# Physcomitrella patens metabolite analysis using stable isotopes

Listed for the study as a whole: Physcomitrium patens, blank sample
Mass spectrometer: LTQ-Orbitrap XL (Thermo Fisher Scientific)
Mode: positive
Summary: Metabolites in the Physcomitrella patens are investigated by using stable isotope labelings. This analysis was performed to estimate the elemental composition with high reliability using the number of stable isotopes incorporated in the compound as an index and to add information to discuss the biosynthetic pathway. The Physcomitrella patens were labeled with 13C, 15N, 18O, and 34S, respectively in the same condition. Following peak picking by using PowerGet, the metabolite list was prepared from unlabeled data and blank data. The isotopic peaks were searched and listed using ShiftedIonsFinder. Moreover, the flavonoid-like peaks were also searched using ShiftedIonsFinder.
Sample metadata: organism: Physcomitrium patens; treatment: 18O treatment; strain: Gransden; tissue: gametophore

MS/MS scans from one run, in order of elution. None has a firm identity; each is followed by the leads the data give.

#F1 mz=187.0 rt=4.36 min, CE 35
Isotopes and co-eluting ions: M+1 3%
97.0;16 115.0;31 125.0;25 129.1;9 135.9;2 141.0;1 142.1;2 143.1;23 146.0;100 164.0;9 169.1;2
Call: Likely inorganic or metal-containing ion. A better scan would help confirm this. Estimated probability 0.78.

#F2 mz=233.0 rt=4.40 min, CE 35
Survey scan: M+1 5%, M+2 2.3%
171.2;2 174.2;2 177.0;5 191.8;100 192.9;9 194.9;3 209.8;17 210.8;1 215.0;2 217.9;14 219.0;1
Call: Likely inorganic or metal-containing ion. Estimated probability 0.65.

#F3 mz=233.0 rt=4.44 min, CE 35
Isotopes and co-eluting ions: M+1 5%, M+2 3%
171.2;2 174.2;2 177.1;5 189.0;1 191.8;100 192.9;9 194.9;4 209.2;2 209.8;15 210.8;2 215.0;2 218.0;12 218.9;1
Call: Likely inorganic or metal-containing ion. Estimated probability 0.80.

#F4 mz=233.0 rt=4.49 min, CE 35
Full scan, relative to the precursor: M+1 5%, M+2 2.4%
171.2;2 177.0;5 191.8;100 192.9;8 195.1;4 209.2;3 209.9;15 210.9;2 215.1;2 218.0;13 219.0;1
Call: Likely inorganic or metal-containing ion. A better scan would help confirm this. Estimated probability 0.78.

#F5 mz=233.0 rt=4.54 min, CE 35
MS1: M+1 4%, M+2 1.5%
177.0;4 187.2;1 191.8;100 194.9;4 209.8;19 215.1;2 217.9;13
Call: Likely inorganic or metal-containing ion. A better scan would help confirm this. Estimated probability 0.78.

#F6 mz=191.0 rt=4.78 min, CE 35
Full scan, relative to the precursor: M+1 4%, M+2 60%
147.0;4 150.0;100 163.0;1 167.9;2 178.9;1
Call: Likely inorganic or metal-containing ion. Estimated probability 0.65.

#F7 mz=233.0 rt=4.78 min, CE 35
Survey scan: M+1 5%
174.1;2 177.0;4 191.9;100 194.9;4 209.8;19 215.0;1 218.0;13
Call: Likely inorganic or metal-containing ion. Estimated probability 0.65.

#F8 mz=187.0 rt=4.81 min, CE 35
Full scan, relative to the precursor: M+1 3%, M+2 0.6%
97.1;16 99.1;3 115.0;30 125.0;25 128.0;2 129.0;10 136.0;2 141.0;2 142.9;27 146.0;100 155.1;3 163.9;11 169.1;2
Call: Likely inorganic or metal-containing ion. A better scan would help confirm this. Estimated probability 0.78.
